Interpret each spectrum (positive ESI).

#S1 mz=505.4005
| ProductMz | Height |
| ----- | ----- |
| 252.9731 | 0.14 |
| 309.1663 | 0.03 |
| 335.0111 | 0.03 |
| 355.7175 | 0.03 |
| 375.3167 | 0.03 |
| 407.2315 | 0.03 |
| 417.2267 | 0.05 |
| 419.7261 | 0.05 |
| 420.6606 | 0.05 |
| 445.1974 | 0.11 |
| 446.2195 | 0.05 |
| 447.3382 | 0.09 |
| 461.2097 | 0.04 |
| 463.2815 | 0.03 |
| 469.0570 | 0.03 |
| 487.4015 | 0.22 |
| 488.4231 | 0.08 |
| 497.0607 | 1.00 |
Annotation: Ion formula probably C30H53N2O4+. This scan alone may not settle the call. Some main peaks are unassigned, so the spectrum may be mixed. Observed at 25.0 min.

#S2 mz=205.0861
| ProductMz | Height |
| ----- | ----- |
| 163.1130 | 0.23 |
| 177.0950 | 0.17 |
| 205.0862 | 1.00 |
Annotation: The ion is C12H13O3+. This scan alone may not settle the call. Observed at 25.0 min.

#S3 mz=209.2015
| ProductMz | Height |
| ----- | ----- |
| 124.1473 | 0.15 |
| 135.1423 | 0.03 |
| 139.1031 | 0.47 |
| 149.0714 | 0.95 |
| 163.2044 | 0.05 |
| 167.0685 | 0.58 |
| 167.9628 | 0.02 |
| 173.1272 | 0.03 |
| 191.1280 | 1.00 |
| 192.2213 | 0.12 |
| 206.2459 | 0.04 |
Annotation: The ion is C13H25N2+. This scan alone may not settle the call. Some main peaks are unassigned, so the spectrum may be mixed. Observed at 25.4 min.

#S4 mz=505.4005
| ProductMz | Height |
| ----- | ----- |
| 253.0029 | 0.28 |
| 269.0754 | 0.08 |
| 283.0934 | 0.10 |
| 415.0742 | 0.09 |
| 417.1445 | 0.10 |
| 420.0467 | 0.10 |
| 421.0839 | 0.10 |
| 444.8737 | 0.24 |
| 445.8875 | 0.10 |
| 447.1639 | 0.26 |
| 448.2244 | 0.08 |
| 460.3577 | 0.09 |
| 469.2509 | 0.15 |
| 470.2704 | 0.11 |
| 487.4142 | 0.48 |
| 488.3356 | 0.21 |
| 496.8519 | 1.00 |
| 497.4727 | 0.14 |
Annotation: Ion formula probably C30H53N2O4+. This scan alone may not settle the call. Some main peaks are unassigned, so the spectrum may be mixed. Observed at 25.3 min.

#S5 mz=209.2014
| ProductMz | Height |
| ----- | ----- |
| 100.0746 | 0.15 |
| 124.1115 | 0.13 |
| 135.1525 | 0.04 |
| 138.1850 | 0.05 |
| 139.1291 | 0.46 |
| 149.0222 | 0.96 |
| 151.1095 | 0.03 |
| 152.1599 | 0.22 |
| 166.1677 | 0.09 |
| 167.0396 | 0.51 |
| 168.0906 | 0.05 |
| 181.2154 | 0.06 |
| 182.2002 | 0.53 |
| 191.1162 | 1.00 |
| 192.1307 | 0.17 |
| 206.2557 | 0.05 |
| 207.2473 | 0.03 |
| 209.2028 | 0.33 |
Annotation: The ion is C13H25N2+. This scan alone may not settle the call. Some main peaks are unassigned, so the spectrum may be mixed. Observed at 25.2 min.

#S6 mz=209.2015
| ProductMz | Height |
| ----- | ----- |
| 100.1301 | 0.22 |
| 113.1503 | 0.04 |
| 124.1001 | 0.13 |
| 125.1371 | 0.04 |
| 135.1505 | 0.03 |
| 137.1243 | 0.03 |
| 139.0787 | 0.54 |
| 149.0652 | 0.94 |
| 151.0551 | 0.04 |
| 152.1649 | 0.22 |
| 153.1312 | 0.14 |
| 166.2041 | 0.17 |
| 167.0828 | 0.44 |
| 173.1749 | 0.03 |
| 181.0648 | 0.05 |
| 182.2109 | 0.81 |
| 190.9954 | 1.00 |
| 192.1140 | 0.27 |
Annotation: The ion is C13H25N2+. This scan alone may not settle the call. Some main peaks are unassigned, so the spectrum may be mixed. Observed at 25.0 min.

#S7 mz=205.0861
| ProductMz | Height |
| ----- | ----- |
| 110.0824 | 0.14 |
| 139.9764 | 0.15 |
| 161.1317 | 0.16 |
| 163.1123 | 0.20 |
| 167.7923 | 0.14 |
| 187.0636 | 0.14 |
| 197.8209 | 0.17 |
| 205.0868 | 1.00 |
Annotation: Ion formula probably C12H13O3+. This scan alone may not settle the call. Observed at 25.2 min.

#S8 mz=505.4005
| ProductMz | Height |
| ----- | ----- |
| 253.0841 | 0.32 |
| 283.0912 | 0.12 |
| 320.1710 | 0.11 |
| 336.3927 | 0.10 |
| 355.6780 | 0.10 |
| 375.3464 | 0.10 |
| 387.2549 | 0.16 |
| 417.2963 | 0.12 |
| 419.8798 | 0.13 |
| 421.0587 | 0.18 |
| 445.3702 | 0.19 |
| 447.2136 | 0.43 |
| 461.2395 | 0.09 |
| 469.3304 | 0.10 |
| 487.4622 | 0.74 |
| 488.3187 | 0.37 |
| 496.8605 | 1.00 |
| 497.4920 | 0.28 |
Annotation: Ion formula probably C30H53N2O4+. This scan alone may not settle the call. Some main peaks are unassigned, so the spectrum may be mixed. Observed at 25.5 min.

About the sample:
Acquired on: LTQ Velos ETD
Run type: pooled QC
Method: LC-MS/MS lipidomics, positive mode
Title: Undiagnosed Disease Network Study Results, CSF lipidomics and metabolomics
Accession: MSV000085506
